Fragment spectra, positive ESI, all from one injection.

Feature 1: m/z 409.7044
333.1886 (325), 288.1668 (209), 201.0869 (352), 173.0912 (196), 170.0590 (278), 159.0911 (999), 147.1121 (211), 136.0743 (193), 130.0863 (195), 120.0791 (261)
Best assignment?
Low-mass fragments fit 130.0863 C6H12NO2+. RT = 169 s

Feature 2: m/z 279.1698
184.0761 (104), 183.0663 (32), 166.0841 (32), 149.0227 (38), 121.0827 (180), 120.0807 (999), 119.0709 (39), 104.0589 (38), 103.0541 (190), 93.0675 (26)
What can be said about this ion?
[M+H]+ of C15H22N2O3; a weak lead is 2-[[(2S)-2-amino-3-phenylpropanoyl]amino]hexanoic acid, CCCCC(NC(=O)C(N)Cc1ccccc1)C(=O)O or something close to it. Likely class: Carboxylic acids and derivatives. Estimated probability 0.52. RT = 207 s.
Peaks: 103.0541 C8H7+ (loss of C7H16N2O3); 120.0807 C8H10N+ (loss of C7H13NO3); 184.0761 C12H10NO+ (loss of C3H13NO2)

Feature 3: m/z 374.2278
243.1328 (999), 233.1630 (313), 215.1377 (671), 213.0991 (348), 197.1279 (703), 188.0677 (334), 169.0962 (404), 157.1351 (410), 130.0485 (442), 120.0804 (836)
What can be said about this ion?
Best ion formula, uncertain: C17H32N3O6+. Estimated probability 0.54. RT = 219 s.
Candidates for C17H31N3O6 [M+H]+, with the chance of each: CC(C)CC(NC(=O)C(CC(C)C)NC(=O)CCC(N)C(=O)O)C(=O)O (5%); Glu-Ile-Leu, CCC(C)C(NC(=O)C(N)CCC(=O)O)C(=O)NC(CC(C)C)C(=O)O (4%); Glu-Leu-Leu, CC(C)CC(NC(=O)C(CC(C)C)NC(=O)C(N)CCC(=O)O)C(=O)O (4%); other (87%)
Peaks: 120.0804 C8H10N+; 130.0485 C5H8NO3+; 169.0962 C8H13N2O2+; 197.1279 C10H17N2O2+ (loss of C7H15NO4); 213.0991 C10H15NO4+•; 215.1377 C10H19N2O3+ (loss of C7H13NO3); 233.1630 C14H21N2O+ (loss of C3H11NO5); 243.1328 C11H19N2O4+ (loss of C6H13NO2)

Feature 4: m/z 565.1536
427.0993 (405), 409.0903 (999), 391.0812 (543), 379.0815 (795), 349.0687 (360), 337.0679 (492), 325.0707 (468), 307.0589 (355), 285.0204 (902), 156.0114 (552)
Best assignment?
Composition C26H29O14+; not identified further. RT = 219 s

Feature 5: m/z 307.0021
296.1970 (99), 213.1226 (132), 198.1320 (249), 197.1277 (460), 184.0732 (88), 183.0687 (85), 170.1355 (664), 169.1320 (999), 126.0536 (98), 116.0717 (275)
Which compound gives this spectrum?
Composition C10H9ClN4NaO2S+; not identified further. This ion alone may not settle the call. Much of the strong signal is not assigned to this ion. RT = 215 s

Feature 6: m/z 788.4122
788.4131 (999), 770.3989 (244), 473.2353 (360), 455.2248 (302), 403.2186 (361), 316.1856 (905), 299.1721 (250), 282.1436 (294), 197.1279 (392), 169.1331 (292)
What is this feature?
Best ion formula, uncertain: C33H58N9O13+. Estimated probability 0.68. RT = 196 s.
Peaks: 169.1331 C9H17N2O+; 197.1279 C10H17N2O2+; 770.3989 C33H56N9O12+ (loss of H2O); 788.4131 precursor

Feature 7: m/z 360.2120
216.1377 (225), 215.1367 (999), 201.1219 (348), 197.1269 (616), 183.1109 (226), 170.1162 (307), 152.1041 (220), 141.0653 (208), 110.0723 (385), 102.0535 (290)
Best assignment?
Ion C16H30N3O6+, likely [M+H]+ of C16H29N3O6; structure open. A better scan would help confirm this. Estimated probability 0.74. RT = 156 s.
Peaks: 102.0535 C4H8NO2+; 141.0653 C6H9N2O2+; 170.1162 C9H16NO2+ (loss of C7H14N2O4); 183.1109 C9H15N2O2+ (loss of C7H15NO4); 197.1269 C10H17N2O2+ (loss of C6H13NO4); 201.1219 C9H17N2O3+ (loss of C7H13NO3); 215.1367 C10H19N2O3+ (loss of C6H11NO3)

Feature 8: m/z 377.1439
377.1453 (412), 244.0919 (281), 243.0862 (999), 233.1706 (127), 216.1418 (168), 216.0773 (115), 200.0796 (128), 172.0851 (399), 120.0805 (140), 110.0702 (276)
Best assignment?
Likely Riboflavin, Cc1cc2nc3c(=O)[nH]c(=O)nc-3n(CC(O)C(O)C(O)CO)c2cc1C (C17H20N4O6, [M+H]+). Likely class: Pteridines and derivatives. Estimated probability 0.70. RT = 194 s.
Candidates for C17H20N4O6 [M+H]+, with the chance of each: Riboflavin, Cc1cc2nc3c(=O)[nH]c(=O)nc-3n(CC(O)C(O)C(O)CO)c2cc1C (70%); Cc1cc2nc(-c3nnco3)c(=O)n(CC(O)C(O)C(O)CO)c2cc1C (6%); Cc1cc2nc3[nH]c(=O)n(CC(O)C(O)C(O)CO)c(=O)c3nc2cc1C (5%); Cc1cccc2c1nc1c(=O)n(C)c(=O)nc-1n2CC(O)C(O)C(O)CO (4%); other (15%)
Peaks: 110.0702 C5H8N3+; 120.0805 C8H10N+; 172.0851 C10H10N3+; 200.0796 C11H10N3O+ (loss of C6H11NO5); 377.1453 precursor

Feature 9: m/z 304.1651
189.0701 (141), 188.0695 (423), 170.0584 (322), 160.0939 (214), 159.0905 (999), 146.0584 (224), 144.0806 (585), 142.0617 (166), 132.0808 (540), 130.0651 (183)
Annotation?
[M+H]+ of C16H21N3O3; a weak lead is tryptophylvaline, CC(C)C(NC(=O)C(N)Cc1c[nH]c2ccccc12)C(=O)O or something close to it. Estimated probability 0.68. RT = 174 s.
Candidates for C16H21N3O3 [M+H]+, with the chance of each: tryptophylvaline, CC(C)C(NC(=O)C(N)Cc1c[nH]c2ccccc12)C(=O)O (68%); other (32%)
Peaks: 130.0651 C9H8N+ (loss of C7H14N2O3); 132.0808 C9H10N+ (loss of C7H12N2O3); 144.0806 C10H10N+ (loss of C6H12N2O3); 146.0584 C9H8NO+ (loss of C7H14N2O2); 159.0905 C10H11N2+ (loss of C6H11NO3); 170.0584 C11H8NO+ (loss of C5H14N2O2); 188.0695 C11H10NO2+ (loss of C5H12N2O)

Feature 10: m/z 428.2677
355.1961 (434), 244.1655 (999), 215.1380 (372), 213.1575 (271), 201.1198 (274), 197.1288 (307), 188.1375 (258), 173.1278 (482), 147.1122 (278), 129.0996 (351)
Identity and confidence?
No confident match or formula. RT = 202 s

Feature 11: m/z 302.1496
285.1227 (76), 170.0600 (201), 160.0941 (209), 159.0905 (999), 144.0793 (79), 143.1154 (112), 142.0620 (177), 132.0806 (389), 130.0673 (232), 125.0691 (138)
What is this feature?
[M+H]+ of C16H19N3O3; probably trp-pro, NC(Cc1c[nH]c2ccccc12)C(=O)N1CCCC1C(=O)O or a near isomer. Estimated probability 0.76. RT = 197 s.
Candidates for C16H19N3O3 [M+H]+, with the chance of each: trp-pro, NC(Cc1c[nH]c2ccccc12)C(=O)N1CCCC1C(=O)O (76%); other (24%)
Peaks: 132.0806 C9H10N+ (loss of C7H10N2O3); 144.0793 C10H10N+ (loss of C6H10N2O3); 159.0905 C10H11N2+ (loss of C6H9NO3); 170.0600 C11H8NO+ (loss of C5H12N2O2); 285.1227 C16H17N2O3+ (loss of NH3)

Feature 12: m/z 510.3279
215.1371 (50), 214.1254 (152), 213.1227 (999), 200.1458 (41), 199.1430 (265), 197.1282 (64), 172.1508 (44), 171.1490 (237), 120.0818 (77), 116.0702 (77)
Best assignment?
[M+H]+ of C25H43N5O6; probably CC(C)C(N)C(=O)NC(C(=O)NC(C(=O)N1CCCC1C(=O)N1CCCC1C(=O)O)C(C)C)C(C)C or a near isomer. Likely class: Polypeptides. Estimated probability 0.75. RT = 183 s.
Candidates for C25H43N5O6 [M+H]+, with the chance of each: CC(C)C(N)C(=O)NC(C(=O)NC(C(=O)N1CCCC1C(=O)N1CCCC1C(=O)O)C(C)C)C(C)C (75%); other (25%)
Peaks: 116.0702 C5H10NO2+; 171.1490 C9H19N2O+; 197.1282 C10H17N2O2+; 199.1430 C10H19N2O2+; 213.1227 C10H17N2O3+; 215.1371 C10H19N2O3+

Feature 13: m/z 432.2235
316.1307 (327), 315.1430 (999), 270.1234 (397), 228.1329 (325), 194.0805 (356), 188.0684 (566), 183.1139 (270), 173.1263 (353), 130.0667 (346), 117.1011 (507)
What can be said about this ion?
[M+H]+ of C21H29N5O5; probably CC(C)C(N)C(=O)NC(CCC(N)=O)C(=O)NC(Cc1c[nH]c2ccccc12)C(=O)O or a near isomer. Estimated probability 0.74. RT = 213 s.
Candidates for C21H29N5O5 [M+H]+, with the chance of each: CC(C)C(N)C(=O)NC(CCC(N)=O)C(=O)NC(Cc1c[nH]c2ccccc12)C(=O)O (74%); other (26%)
Peaks: 117.1011 C5H13N2O+; 194.0805 C10H12NO3+; 228.1329 C10H18N3O3+; 270.1234 C15H16N3O2+ (loss of C6H14N2O3); 315.1430 C16H19N4O3+ (loss of C5H11NO2)

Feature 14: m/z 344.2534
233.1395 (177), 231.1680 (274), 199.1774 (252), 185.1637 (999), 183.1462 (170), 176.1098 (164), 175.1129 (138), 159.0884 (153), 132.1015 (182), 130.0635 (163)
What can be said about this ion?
Best ion formula, uncertain: C17H34N3O4+. A better scan would help confirm this. Estimated probability 0.82. RT = 225 s.
Candidates for C17H33N3O4 [M+H]+, with the chance of each: Val-Ile-Ile, CCC(C)C(NC(=O)C(NC(=O)C(N)C(C)C)C(C)CC)C(=O)O (10%); Val-Ile-Leu, CCC(C)C(NC(=O)C(N)C(C)C)C(=O)NC(CC(C)C)C(=O)O (6%); Ile-Val-Leu, CCC(C)C(N)C(=O)NC(C(=O)NC(CC(C)C)C(=O)O)C(C)C (4%); Val-Leu-Ile, CCC(C)C(NC(=O)C(CC(C)C)NC(=O)C(N)C(C)C)C(=O)O (4%); Ile-Val-Ile, CCC(C)C(N)C(=O)NC(C(=O)NC(C(=O)O)C(C)CC)C(C)C (3%); other (73%)
Peaks: 130.0635 C9H8N+; 132.1015 C6H14NO2+; 185.1637 C10H21N2O+ (loss of C7H13NO3); 231.1680 C11H23N2O3+ (loss of C6H11NO); 233.1395 C14H19NO2+•

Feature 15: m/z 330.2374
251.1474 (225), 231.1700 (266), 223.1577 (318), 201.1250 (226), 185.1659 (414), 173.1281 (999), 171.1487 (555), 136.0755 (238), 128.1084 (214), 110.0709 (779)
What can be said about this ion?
Best ion formula, uncertain: C16H32N3O4+. A better scan would help confirm this. Estimated probability 0.74. RT = 193 s.
Candidates for C16H31N3O4 [M+H]+, with the chance of each: Val-Val-Ile, CCC(C)C(NC(=O)C(NC(=O)C(N)C(C)C)C(C)C)C(=O)O (24%); COC(=O)C(NC(=O)C(NC(=O)C(N)C(C)C)C(C)C)C(C)C (3%); other (73%)
Peaks: 110.0709 C5H8N3+; 136.0755 C8H10NO+ (loss of C8H22N2O3); 171.1487 C9H19N2O+ (loss of C7H13NO3); 173.1281 C8H17N2O2+ (loss of C8H15NO2); 201.1250 C14H17O+ (loss of C2H15N3O3); 231.1700 C11H23N2O3+ (loss of C5H9NO)

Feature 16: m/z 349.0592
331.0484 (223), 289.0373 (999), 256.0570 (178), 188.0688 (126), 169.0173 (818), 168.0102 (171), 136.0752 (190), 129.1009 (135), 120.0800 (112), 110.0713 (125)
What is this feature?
Best ion formula, uncertain: C14H13N4O5S+. Estimated probability 0.52. RT = 173 s.
Peaks: 110.0713 C5H8N3+; 120.0800 C8H10N+; 136.0752 C8H10NO+; 168.0102 C7H6NO2S+ (loss of C7H7N3O3); 169.0173 C5H5N4OS+ (loss of C9H8O4); 188.0688 C11H10NO2+ (loss of C3H3N3O3S); 256.0570 C12H8N4O3+•; 289.0373 C12H9N4O3S+ (loss of C2H4O2); 331.0484 C14H11N4O4S+ (loss of H2O)

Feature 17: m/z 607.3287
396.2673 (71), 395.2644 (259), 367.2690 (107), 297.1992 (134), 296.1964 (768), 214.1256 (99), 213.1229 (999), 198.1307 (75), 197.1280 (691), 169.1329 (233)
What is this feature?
Ion C25H47N6O11+, likely [M+H]+ of C25H46N6O11; structure open. A better scan would help confirm this. Estimated probability 0.92. RT = 211 s.
Peaks: 169.1329 C9H17N2O+; 197.1280 C10H17N2O2+; 213.1229 C10H17N2O3+; 296.1964 C15H26N3O3+

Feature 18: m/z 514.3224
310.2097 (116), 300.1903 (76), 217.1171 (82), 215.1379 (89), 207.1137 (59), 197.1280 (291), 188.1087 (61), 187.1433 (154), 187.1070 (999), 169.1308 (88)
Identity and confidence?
Ion C24H44N5O7+, likely [M+H]+ of C24H43N5O7; structure open. Estimated probability 0.74. RT = 231 s.
Peaks: 187.1070 C8H15N2O3+; 187.1433 C9H19N2O2+; 197.1280 C10H17N2O2+; 215.1379 C10H19N2O3+; 217.1171 C9H17N2O4+; 300.1903 C14H26N3O4+; 310.2097 C16H28N3O3+

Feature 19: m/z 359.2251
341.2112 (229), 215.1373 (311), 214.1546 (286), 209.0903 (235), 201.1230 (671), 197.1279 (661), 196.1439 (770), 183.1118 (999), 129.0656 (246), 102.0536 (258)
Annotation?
Low-mass fragments fit 102.0536 C4H8NO2+. RT = 147 s

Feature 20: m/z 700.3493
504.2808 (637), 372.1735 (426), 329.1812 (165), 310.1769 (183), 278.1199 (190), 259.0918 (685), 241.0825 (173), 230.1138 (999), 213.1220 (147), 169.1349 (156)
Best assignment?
[M+H]+ of C30H49N7O12; a weak lead is CCC(C)C(NC(=O)C(CCC(=O)O)NC(=O)C(N)CCC(=O)O)C(=O)NC(C(=O)N1CCCC1C(=O)NC(CC(N)=O)C(=O)O)C(C)C or something close to it. Estimated probability 0.50. RT = 182 s.
Candidates for C30H49N7O12 [M+H]+, with the chance of each: CCC(C)C(NC(=O)C(CCC(=O)O)NC(=O)C(N)CCC(=O)O)C(=O)NC(C(=O)N1CCCC1C(=O)NC(CC(N)=O)C(=O)O)C(C)C (40%); other (60%)
Peaks: 213.1220 C10H17N2O3+; 278.1199 C7H16N7O5+

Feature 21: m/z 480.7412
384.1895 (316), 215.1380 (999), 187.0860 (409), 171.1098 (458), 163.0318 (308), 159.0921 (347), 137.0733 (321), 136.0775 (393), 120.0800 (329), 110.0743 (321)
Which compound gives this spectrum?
Low-mass fragments fit 120.0800 C8H10N+. RT = 198 s

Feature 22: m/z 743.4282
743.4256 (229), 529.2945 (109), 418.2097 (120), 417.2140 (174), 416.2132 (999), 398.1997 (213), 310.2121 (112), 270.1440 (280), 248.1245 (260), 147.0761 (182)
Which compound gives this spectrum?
Ion C33H59N8O11+, likely [M+H]+ of C33H58N8O11; structure open. Estimated probability 0.81. RT = 220 s.
Peaks: 147.0761 C5H11N2O3+; 310.2121 C16H28N3O3+; 743.4256 precursor

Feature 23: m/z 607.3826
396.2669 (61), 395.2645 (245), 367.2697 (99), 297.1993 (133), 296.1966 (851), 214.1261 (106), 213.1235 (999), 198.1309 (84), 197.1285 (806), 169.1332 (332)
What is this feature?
[M+H]+ of C30H50N6O7; a weak lead is CC(C)C(NC(=O)C1CCCN1)C(=O)NC(C(=O)NC(C(=O)N1CCCC1C(=O)N1CCCC1C(=O)O)C(C)C)C(C)C or something close to it. Likely class: Polypeptides. Estimated probability 0.53. RT = 212 s.
Candidates for C30H50N6O7 [M+H]+, with the chance of each: CC(C)C(NC(=O)C1CCCN1)C(=O)NC(C(=O)NC(C(=O)N1CCCC1C(=O)N1CCCC1C(=O)O)C(C)C)C(C)C (38%); CC(C)C(N)C(=O)N1CCCC1C(=O)NC(C(=O)NC(C(=O)N1CCCC1C(=O)N1CCCC1C(=O)O)C(C)C)C(C)C (in silico) (4%); other (58%)
Peaks: 169.1332 C9H17N2O+; 197.1285 C10H17N2O2+; 213.1235 C10H17N2O3+; 296.1966 C15H26N3O3+; 395.2645 C20H35N4O4+

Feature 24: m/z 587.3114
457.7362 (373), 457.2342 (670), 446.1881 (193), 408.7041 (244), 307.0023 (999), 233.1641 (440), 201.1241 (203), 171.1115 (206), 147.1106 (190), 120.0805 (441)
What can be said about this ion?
Low-mass fragments fit 120.0805 C8H10N+. RT = 216 s

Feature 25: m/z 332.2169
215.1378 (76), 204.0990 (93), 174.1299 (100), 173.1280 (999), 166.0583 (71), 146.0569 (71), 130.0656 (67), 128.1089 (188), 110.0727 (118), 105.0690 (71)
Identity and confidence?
Ion C15H30N3O5+, likely [M+H]+ of C15H29N3O5; structure open. Likely class: Carboxylic acids and derivatives. A better scan would help confirm this. Estimated probability 0.92. RT = 202 s.
Peaks: 105.0690 C8H9+; 130.0656 C9H8N+; 173.1280 C8H17N2O2+ (loss of C7H13NO3); 215.1378 C10H19N2O3+ (loss of C5H11NO2)

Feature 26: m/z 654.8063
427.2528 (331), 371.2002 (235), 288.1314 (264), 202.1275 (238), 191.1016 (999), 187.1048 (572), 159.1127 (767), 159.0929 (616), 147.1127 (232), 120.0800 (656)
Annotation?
Low-mass fragments fit 120.0800 C8H10N+. RT = 228 s

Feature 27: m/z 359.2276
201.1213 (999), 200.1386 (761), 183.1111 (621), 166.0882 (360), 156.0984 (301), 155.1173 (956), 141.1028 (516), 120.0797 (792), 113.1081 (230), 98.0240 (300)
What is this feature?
[M+H]+ of C16H30N4O5; a weak lead is Asn-Ile-Leu, CCC(C)C(NC(=O)C(N)CC(N)=O)C(=O)NC(CC(C)C)C(=O)O or something close to it. Estimated probability 0.51. RT = 203 s.
Peaks: 98.0240 C4H4NO2+; 120.0797 C8H10N+; 141.1028 C7H13N2O+; 155.1173 C8H15N2O+; 183.1111 C9H15N2O2+ (loss of C7H16N2O3); 200.1386 C9H18N3O2+ (loss of C7H13NO3); 201.1213 C9H17N2O3+ (loss of C7H14N2O2)

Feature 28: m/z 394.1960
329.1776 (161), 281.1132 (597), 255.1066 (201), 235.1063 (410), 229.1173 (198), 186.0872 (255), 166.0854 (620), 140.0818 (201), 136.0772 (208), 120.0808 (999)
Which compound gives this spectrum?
Best ion formula, uncertain: C19H28N3O6+. Estimated probability 0.52. RT = 199 s.
Candidates for C19H27N3O6 [M+H]+, with the chance of each: Leu-Asp-Phe, CC(C)CC(N)C(=O)NC(CC(=O)O)C(=O)NC(Cc1ccccc1)C(=O)O (8%); Glu-Val-Phe, CC(C)C(NC(=O)C(N)CCC(=O)O)C(=O)NC(Cc1ccccc1)C(=O)O (6%); Ile-Asp-Phe, CCC(C)C(N)C(=O)NC(CC(=O)O)C(=O)NC(Cc1ccccc1)C(=O)O (6%); Asp-Leu-Phe, CC(C)CC(NC(=O)C(N)CC(=O)O)C(=O)NC(Cc1ccccc1)C(=O)O (6%); other (74%)
Peaks: 120.0808 C8H10N+; 140.0818 C6H10N3O+; 166.0854 C9H12NO2+; 186.0872 C7H12N3O3+; 229.1173 C10H17N2O4+ (loss of C9H11NO2); 235.1063 C12H15N2O3+ (loss of C7H13NO3); 281.1132 C13H17N2O5+ (loss of C6H11NO)

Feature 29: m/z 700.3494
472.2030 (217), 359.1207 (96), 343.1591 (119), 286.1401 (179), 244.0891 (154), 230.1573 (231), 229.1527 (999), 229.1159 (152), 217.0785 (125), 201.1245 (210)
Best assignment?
Best ion formula, uncertain: C30H50N7O12+. Estimated probability 0.69. RT = 226 s.
Peaks: 201.1245 C12H15N3+•; 229.1527 C11H21N2O3+; 472.2030 C19H30N5O9+

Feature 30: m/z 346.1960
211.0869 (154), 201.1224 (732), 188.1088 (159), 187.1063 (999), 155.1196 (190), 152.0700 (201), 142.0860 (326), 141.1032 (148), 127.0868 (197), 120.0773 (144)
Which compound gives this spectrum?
Ion C15H28N3O6+, likely [M+H]+ of C15H27N3O6; structure open. A better scan would help confirm this. Estimated probability 0.91. RT = 164 s.
Peaks: 127.0868 C6H11N2O+; 142.0860 C7H12NO2+; 152.0700 C8H10NO2+ (loss of C7H18N2O4); 187.1063 C8H15N2O3+ (loss of C7H13NO3); 201.1224 C9H17N2O3+ (loss of C6H11NO3)

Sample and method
Listed for the study as a whole: Homo sapiens, Rattus norvegicus
Acquired on: maXis
Preparation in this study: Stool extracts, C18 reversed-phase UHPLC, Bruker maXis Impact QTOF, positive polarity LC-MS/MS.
Material: stool
Method: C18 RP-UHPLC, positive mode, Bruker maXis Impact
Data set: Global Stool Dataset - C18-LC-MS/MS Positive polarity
Keywords: Stool
MassIVE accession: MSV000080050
